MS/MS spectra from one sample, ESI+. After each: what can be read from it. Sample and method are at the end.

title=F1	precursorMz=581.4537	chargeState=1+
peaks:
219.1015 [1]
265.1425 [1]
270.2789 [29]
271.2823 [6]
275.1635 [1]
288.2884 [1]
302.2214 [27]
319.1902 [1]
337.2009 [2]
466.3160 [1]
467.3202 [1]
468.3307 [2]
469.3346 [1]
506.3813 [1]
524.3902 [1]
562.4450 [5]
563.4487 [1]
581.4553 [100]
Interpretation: Tentative composition C36H62NaO4+. This ion alone may not settle the call. RT = 11.9 min

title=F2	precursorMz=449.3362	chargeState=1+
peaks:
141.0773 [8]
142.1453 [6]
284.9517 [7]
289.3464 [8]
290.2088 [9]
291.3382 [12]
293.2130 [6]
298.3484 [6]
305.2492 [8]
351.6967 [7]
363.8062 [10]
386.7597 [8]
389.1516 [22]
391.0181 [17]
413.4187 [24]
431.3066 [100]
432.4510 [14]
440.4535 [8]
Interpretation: Tentative composition C26H45N2O4+. This scan alone may not settle the call. RT = 11.7 min

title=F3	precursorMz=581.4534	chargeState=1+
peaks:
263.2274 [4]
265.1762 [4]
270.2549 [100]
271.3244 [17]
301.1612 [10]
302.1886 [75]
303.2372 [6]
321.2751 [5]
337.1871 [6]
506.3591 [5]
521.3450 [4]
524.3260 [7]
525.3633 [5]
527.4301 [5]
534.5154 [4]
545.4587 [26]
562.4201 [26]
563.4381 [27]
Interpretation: Tentative composition C36H62NaO4+. This ion alone may not settle the call. RT = 12.1 min

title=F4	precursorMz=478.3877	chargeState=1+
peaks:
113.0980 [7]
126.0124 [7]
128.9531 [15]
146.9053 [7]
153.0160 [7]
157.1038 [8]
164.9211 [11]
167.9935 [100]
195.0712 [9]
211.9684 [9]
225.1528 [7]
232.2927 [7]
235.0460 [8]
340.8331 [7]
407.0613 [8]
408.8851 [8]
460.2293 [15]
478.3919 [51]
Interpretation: Tentative composition C29H52NO4+. This scan alone may not settle the call. RT = 11.8 min

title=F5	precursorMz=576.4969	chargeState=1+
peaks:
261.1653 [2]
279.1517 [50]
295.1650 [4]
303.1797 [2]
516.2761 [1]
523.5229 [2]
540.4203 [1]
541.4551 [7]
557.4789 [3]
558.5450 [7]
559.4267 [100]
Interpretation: Tentative composition C36H66NO4+. This scan alone may not settle the call. Some main peaks are unassigned, so the spectrum may be mixed. RT = 11.9 min

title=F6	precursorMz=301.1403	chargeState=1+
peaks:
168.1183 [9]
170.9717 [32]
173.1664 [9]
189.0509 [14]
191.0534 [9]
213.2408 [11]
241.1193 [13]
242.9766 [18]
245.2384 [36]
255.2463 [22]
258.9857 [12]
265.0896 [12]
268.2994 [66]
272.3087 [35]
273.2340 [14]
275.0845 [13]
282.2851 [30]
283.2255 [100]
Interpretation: Ion formula C16H22NaO4+; adduct and structure open. This scan alone may not settle the call. RT = 12.0 min

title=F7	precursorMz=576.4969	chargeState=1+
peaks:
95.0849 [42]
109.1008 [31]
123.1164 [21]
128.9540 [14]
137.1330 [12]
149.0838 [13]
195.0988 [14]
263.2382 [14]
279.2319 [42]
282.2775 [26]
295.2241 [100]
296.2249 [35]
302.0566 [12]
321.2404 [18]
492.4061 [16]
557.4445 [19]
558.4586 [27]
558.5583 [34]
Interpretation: Tentative composition C36H66NO4+. RT = 11.9 min

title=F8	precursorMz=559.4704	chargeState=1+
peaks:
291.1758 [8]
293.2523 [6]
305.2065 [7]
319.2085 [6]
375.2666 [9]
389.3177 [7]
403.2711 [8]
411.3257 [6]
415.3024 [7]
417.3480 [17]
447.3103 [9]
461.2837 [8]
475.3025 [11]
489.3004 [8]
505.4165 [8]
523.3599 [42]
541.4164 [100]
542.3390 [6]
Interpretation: Tentative composition C36H63O4+. This ion alone may not settle the call. Some main peaks are unassigned, so the spectrum may be mixed. RT = 12.1 min

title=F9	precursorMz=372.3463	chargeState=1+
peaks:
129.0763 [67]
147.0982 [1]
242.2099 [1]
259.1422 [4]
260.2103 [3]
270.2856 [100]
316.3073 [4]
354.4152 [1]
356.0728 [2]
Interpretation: Tentative composition C22H46NO3+. This scan alone may not settle the call. Some main peaks are unassigned, so the spectrum may be mixed. RT = 11.8 min

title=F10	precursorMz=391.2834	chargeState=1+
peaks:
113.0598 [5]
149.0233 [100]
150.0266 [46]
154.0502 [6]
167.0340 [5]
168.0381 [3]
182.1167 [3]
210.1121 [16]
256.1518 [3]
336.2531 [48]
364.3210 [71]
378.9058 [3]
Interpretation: Ion C24H39O4+, likely [M+H]+ of C24H38O4; structure open. Some main peaks are unassigned, so the spectrum may be mixed. RT = 12.0 min

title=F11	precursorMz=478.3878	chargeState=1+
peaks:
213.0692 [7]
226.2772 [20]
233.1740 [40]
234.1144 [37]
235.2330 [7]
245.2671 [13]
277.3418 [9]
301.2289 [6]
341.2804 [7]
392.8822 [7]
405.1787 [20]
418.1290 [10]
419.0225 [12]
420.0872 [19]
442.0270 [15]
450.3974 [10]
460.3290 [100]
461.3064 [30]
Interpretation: Tentative composition C29H52NO4+. Some main peaks are unassigned, so the spectrum may be mixed. RT = 11.5 min

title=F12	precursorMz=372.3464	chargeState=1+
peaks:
101.0594 [5] "C5H9O2+"
106.0860 [3] "C4H12NO2+"
129.0909 [20] "C7H13O2+"
186.0581 [1]
190.1443 [1]
270.2788 [14] "C17H36NO+"
298.3099 [8] "C19H40NO+ (C3H6O2 lost)"
311.2940 [7] "C20H39O2+ (C2H7NO lost)"
372.3464 [100] "precursor"
Interpretation: Tentative composition C22H46NO3+. This scan alone may not settle the call. Confidence 0.76. RT = 11.6 min

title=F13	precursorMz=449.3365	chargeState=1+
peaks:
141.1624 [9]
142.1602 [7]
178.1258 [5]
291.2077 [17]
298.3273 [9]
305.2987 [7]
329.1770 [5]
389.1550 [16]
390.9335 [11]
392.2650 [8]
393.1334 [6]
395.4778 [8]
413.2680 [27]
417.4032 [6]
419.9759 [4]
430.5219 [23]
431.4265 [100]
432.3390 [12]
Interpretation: Tentative composition C26H45N2O4+. This scan alone may not settle the call. Some main peaks are unassigned, so the spectrum may be mixed. RT = 12.0 min

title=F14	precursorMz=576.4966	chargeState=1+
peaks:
95.0851 [47] "C7H11+"
97.1008 [10] "C7H13+"
109.1005 [17] "C8H13+"
128.9532 [12]
184.9040 [12]
227.0911 [11]
261.0919 [10]
282.2788 [100] "C18H36NO+"
295.2244 [67]
296.2265 [16]
300.2880 [25] "C18H38NO2+"
309.3169 [10]
366.6542 [10]
557.4490 [14]
558.5548 [28]
Interpretation: Tentative composition C36H66NO4+. This scan alone may not settle the call. Confidence 0.82. RT = 12.1 min

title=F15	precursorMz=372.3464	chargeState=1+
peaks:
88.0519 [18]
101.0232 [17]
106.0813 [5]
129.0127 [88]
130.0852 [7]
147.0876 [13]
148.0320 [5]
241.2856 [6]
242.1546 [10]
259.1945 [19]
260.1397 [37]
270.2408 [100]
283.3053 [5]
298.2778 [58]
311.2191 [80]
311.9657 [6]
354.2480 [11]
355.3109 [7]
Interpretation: Tentative composition C22H46NO3+. Some main peaks are unassigned, so the spectrum may be mixed. RT = 11.6 min

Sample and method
Organism or sample type: Homo sapiens
Preparation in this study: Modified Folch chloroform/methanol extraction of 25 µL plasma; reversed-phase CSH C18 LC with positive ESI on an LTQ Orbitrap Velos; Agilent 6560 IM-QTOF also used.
Sample metadata: extract: modified Folch chloroform/methanol; material: plasma; method: LC-MS positive mode, Orbitrap Velos, CSH column
Title: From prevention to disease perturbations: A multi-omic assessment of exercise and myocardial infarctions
